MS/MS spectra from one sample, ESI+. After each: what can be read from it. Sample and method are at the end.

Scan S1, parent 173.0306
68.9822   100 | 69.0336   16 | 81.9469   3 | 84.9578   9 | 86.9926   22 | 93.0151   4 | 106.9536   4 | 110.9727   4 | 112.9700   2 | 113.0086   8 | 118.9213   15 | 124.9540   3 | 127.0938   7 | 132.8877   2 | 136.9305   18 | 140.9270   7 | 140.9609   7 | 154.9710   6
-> Likely inorganic or metal-containing ion. Confidence 0.80. Retention 2.9 min.

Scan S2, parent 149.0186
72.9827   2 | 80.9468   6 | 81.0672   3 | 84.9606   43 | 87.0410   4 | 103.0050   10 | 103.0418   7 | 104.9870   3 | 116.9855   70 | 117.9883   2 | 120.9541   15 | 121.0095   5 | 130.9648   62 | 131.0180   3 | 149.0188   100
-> Likely inorganic or metal-containing ion. Confidence 0.80. Retention 2.9 min.

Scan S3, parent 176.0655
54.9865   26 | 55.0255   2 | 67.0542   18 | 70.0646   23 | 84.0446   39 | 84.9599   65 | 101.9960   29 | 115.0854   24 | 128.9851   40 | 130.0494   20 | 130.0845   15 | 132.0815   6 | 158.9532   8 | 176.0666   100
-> No confident match or formula. Retention 2.9 min.

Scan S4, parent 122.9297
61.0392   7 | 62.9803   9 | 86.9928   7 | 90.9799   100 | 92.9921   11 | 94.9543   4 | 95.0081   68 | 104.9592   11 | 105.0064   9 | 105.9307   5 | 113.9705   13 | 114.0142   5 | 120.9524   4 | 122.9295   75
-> Likely inorganic or metal-containing ion. Confidence 0.80. Retention 3.4 min.

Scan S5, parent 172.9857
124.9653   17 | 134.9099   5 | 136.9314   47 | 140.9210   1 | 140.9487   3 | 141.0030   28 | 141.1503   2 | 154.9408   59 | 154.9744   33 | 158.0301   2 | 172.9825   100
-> Likely inorganic or metal-containing ion. Confidence 0.80. Retention 3.4 min.

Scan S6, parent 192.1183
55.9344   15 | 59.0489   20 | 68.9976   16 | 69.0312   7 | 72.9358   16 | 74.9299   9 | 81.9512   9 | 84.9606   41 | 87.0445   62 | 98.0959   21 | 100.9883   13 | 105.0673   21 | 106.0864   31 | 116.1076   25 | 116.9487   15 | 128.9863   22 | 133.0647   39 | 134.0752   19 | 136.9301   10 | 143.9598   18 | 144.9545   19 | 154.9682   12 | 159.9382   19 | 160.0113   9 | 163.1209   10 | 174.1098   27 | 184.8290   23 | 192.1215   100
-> Unknown. Retention 3.5 min.

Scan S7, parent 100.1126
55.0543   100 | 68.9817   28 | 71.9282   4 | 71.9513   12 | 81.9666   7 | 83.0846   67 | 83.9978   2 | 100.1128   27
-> The ion is C6H14N+. Class: Organonitrogen compounds. This scan alone may not settle the call. Confidence 0.98. Retention 3.5 min.
Peaks:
  55.0543 C4H7+ (C2H7N lost)
  83.0846 C6H11+ (NH3 lost)
  100.1128 C6H14N+ precursor

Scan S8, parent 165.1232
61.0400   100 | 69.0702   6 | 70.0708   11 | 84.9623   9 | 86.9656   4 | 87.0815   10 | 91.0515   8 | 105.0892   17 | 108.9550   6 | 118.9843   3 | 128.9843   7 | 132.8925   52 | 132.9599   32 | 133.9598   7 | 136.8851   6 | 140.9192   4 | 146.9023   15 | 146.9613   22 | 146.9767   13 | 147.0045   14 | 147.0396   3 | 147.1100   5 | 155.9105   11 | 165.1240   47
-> Ion formula probably C6H17N2O3+. This scan alone may not settle the call. Retention 3.8 min.

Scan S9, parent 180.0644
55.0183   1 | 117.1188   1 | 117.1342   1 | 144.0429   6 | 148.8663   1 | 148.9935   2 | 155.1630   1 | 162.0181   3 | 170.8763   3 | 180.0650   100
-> Ion formula probably C7H11NNaO3+. This ion alone may not settle the call. Retention 3.8 min.

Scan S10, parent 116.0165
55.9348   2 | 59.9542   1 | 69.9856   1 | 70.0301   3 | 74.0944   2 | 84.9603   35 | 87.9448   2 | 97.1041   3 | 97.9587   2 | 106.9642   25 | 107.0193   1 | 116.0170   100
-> Ion formula probably C4H6NOS+. Retention 3.8 min.

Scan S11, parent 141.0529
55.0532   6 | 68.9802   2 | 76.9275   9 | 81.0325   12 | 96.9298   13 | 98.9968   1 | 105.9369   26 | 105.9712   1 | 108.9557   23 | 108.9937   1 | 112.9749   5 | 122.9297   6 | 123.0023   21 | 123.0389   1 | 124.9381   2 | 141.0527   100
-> Neutral losses: C2H4O2 to 81.0325, C3H2O3 to 55.0532. Retention 3.9 min.

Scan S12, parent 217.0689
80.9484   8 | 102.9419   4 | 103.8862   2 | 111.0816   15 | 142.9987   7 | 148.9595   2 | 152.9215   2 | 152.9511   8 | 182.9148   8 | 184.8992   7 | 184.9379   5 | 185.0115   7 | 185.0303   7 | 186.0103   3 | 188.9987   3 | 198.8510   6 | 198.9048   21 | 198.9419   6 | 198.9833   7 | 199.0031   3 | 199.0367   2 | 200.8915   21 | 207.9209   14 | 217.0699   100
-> Not annotated. Retention 4.0 min.

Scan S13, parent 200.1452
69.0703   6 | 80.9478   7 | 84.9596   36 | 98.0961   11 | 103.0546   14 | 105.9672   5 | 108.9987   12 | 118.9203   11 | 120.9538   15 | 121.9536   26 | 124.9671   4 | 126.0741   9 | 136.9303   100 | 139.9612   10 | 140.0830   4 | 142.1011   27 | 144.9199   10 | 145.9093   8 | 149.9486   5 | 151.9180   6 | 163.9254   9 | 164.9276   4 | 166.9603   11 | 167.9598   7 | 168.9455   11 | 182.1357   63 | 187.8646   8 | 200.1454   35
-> No annotation. Retention 4.0 min.

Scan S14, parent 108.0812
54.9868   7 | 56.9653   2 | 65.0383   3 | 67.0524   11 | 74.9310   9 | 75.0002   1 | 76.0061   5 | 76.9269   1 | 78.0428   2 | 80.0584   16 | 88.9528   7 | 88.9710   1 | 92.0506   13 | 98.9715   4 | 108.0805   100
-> The ion is C7H10N+. Retention 4.2 min.

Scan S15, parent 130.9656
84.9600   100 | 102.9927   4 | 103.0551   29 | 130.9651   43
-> Neutral losses: CH2O2 to 84.9600. Retention 4.2 min.

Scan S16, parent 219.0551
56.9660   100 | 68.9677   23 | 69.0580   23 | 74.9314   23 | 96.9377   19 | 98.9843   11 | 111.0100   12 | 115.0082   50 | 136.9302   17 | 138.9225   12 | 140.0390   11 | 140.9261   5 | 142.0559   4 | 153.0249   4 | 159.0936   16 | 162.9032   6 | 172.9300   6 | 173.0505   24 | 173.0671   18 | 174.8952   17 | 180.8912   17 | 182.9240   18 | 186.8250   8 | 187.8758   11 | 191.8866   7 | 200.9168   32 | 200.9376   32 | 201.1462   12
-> Likely calcium adduct ion: CaC7H15O5+. This scan alone may not settle the call. Confidence 0.84. Retention 4.2 min.

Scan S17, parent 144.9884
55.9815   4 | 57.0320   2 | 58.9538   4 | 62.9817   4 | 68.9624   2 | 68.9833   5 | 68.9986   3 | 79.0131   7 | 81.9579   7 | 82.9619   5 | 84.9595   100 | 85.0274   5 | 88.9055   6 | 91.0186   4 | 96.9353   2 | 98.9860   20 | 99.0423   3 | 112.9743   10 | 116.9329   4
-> Likely inorganic or metal-containing ion. Confidence 0.80. Retention 4.3 min.

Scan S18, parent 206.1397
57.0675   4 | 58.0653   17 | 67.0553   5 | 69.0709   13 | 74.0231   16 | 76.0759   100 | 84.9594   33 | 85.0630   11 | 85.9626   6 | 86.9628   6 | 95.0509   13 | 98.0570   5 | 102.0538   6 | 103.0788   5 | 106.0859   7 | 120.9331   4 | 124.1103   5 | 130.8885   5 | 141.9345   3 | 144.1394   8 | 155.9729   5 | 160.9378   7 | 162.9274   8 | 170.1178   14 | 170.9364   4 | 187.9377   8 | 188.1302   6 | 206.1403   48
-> [M+H]+ of C9H19NO4; best candidate, uncertain: Dexpanthenol, CC(C)(CO)C(O)C(=O)NCCCO. Confidence 0.56. Retention 4.8 min.
Peaks:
  58.0653 C3H8N+
  67.0553 C5H7+
  69.0709 C5H9+
  74.0231 C2H4NO2+
  76.0759 C3H10NO+
  106.0859 C4H12NO2+
  144.1394 C8H18NO+ (CH2O3 lost)
  170.1178 C9H16NO2+ (2 H2O lost)
  206.1403 C9H20NO4+ precursor
Possible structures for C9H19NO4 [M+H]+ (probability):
  56% Dexpanthenol, CC(C)(CO)C(O)C(=O)NCCCO
  44% something else

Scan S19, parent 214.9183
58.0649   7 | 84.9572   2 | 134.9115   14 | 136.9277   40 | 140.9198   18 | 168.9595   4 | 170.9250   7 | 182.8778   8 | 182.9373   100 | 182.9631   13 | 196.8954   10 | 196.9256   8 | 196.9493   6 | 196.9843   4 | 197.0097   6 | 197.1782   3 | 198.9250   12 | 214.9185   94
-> Likely inorganic or metal-containing ion. Confidence 0.80. Retention 5.0 min.

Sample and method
MS platform: 6545 Q-TOF LC/MS
Run type: pooled QC
Study: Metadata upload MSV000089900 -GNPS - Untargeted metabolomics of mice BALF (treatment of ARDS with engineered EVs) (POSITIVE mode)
